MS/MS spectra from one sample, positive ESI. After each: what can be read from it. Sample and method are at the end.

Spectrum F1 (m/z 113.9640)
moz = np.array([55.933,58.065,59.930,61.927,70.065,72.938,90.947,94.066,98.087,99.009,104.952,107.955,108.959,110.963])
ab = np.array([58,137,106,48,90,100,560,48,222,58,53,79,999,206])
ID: Likely inorganic or metal-containing ion. Observed at 421 s.

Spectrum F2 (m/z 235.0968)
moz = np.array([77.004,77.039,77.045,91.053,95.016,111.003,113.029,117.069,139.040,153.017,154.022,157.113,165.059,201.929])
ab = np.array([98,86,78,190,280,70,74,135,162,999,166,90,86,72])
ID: By mass alone: 117.069 C9H9+, 91.053 C7H7+, 77.039 C6H5+. Commonly read as 91.053 (benzyl or tropylium), though other structures fit. Observed at 424 s.

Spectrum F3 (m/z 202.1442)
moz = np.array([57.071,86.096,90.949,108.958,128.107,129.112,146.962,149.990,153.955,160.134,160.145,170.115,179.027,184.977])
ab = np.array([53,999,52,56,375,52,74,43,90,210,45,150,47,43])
label = ["C4H9+","C5H12N+","","","C7H14NO+","","","","","C8H18NO2+","","","",""]
ID: Likely formula C10H19NO3 ([M+H]+, ion C10H20NO3+). Likely class: Carboxylic acids and derivatives. Observed at 424 s.

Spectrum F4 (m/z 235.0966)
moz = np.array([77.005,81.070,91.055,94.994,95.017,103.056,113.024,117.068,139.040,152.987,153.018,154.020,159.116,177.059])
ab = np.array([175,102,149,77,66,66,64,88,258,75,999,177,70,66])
label = ["","C6H9+","C7H7+","","","","C5H5O3+","","","","C7H5O4+","","",""]
ID: Ion formula probably C13H15O4+. Observed at 425 s.

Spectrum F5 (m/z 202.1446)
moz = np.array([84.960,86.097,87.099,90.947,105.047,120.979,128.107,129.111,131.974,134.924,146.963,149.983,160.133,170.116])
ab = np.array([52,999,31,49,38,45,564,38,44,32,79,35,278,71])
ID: By mass alone: 128.107 C7H14NO+, 86.097 C5H12N+. Commonly read as 86.097 (leucine or isoleucine immonium), though other structures fit. Observed at 426 s.

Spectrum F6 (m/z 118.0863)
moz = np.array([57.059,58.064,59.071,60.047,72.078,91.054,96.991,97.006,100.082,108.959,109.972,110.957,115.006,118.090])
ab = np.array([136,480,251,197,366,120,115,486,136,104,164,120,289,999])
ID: Mass differences fit C2H4O2 to 58.064. By mass alone: 58.064 C3H8N+. Observed at 428 s.

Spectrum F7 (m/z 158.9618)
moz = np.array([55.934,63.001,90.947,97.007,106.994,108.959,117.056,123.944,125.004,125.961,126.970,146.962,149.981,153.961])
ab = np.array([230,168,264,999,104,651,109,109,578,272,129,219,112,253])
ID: Likely inorganic or metal-containing ion. Observed at 430 s.

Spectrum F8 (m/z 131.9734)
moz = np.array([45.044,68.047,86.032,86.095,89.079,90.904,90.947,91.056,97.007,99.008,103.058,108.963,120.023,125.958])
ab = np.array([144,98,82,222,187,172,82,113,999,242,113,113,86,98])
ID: Not annotated. Observed at 431 s.

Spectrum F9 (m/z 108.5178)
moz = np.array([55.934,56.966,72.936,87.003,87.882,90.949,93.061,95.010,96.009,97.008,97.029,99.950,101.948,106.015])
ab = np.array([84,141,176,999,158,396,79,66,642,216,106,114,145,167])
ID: No annotation. Observed at 432 s.

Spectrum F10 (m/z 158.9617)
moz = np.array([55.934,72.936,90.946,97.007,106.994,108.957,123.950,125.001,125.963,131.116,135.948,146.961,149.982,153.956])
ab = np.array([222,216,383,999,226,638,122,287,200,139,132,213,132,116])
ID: Likely inorganic or metal-containing ion. Observed at 432 s.

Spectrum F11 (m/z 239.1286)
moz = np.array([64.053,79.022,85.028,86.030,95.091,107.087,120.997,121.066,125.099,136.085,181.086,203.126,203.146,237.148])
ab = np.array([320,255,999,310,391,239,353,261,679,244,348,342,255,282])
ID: The ion is C13H19O4+. A better scan would help confirm this. Some main peaks are unassigned, so the spectrum may be mixed. Observed at 433 s.

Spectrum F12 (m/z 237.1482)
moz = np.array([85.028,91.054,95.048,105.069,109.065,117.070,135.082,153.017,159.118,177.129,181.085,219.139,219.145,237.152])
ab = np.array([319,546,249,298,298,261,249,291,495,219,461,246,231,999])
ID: Mass differences fit H2O to 219.139, C4H8 to 181.085, C2H4O2 to 177.129. By mass alone: 117.070 C9H9+, 105.069 C8H9+, 91.054 C7H7+, 85.028 C4H5O2+. Commonly read as 91.054 (benzyl or tropylium), though other structures fit. Observed at 434 s.

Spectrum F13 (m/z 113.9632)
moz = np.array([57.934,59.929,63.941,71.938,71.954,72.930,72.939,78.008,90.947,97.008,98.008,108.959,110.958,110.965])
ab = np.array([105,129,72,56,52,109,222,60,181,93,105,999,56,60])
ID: Likely inorganic or metal-containing ion. Observed at 434 s.

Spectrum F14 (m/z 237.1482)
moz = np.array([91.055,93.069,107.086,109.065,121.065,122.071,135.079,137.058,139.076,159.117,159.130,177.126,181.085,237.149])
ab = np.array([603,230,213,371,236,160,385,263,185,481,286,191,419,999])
label = ["C7H7+","C7H9+","C8H11+","C7H9O+","C8H9O+","","C9H11O+","","C8H11O2+","C12H15+","","C12H17O+","C10H13O3+","C14H21O3+ precursor"]
ID: Likely formula C14H20O3 ([M+H]+, ion C14H21O3+). Observed at 436 s.

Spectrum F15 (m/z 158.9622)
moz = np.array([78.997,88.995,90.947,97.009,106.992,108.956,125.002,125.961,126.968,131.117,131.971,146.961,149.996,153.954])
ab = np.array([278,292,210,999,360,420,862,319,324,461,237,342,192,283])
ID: Likely inorganic or metal-containing ion. Observed at 436 s.

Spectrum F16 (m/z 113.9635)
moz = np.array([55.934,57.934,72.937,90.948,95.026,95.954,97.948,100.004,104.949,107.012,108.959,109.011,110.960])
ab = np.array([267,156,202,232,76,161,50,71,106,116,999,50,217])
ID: Likely inorganic or metal-containing ion. Observed at 436 s.

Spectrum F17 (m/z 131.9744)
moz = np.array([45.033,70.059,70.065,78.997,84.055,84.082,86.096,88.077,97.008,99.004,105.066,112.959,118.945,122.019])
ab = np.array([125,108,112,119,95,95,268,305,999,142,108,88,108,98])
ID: Unassigned. Observed at 437 s.

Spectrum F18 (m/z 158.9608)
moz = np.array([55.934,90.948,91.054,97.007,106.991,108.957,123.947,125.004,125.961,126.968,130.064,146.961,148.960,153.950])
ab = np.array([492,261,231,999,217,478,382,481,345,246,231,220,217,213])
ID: Likely inorganic or metal-containing ion. Observed at 438 s.

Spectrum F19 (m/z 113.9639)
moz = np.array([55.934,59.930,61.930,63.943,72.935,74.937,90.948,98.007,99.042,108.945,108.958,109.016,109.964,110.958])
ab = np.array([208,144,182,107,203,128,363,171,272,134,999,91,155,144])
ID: Likely inorganic or metal-containing ion. Observed at 438 s.

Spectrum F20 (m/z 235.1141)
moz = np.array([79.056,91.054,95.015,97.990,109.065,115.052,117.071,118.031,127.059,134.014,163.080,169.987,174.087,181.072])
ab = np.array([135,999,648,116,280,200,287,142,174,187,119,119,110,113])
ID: Ion formula probably C14H19OS+. Some main peaks are unassigned, so the spectrum may be mixed. Observed at 439 s.

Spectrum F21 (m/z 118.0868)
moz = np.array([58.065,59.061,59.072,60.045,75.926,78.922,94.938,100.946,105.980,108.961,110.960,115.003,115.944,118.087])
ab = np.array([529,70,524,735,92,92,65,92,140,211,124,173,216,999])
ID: Mass differences fit C2H4O2 to 58.065. By mass alone: 60.045 C2H6NO+, 58.065 C3H8N+. Observed at 441 s.

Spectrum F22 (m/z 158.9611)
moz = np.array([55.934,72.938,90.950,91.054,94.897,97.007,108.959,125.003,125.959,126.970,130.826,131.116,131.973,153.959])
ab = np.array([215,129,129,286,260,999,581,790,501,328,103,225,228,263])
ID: Likely inorganic or metal-containing ion. Observed at 442 s.

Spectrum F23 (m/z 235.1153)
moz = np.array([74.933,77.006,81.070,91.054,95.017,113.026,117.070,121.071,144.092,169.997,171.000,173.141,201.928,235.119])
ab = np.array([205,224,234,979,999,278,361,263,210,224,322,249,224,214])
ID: By mass alone: 117.070 C9H9+, 91.054 C7H7+, 81.070 C6H9+. Commonly read as 91.054 (benzyl or tropylium), though other structures fit. Observed at 442 s.

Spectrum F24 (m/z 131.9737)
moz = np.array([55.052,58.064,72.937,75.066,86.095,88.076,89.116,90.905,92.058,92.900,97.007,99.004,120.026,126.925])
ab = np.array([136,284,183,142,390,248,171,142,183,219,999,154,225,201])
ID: Unassigned. Observed at 443 s.

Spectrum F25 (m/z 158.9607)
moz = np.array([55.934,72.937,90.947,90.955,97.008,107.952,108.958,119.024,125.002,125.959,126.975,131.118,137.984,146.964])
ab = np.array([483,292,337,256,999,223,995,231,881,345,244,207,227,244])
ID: Likely inorganic or metal-containing ion. Observed at 444 s.

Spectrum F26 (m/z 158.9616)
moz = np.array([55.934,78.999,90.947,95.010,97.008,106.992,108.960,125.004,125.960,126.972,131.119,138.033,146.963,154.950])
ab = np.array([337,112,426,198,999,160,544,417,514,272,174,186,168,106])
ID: Likely inorganic or metal-containing ion. Observed at 445 s.

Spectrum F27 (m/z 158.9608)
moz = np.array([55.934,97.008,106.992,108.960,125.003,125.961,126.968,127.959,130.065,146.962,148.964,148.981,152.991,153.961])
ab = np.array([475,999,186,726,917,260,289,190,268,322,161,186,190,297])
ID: Likely inorganic or metal-containing ion. A better scan would help confirm this. Observed at 446 s.

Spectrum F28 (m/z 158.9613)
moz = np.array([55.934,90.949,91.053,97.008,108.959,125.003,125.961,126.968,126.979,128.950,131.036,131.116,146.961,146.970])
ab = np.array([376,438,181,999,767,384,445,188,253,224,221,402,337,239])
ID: Likely inorganic or metal-containing ion. A better scan would help confirm this. Observed at 448 s.

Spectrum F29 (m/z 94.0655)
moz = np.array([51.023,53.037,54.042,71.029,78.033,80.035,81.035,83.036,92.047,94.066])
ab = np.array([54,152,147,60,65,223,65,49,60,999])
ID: By mass alone: 78.033 C5H4N+, 51.023 C4H3+. Observed at 448 s.

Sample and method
Organism or sample type: Dictyotales
MS platform: UHPLC-ESI-MS qTof
Preparation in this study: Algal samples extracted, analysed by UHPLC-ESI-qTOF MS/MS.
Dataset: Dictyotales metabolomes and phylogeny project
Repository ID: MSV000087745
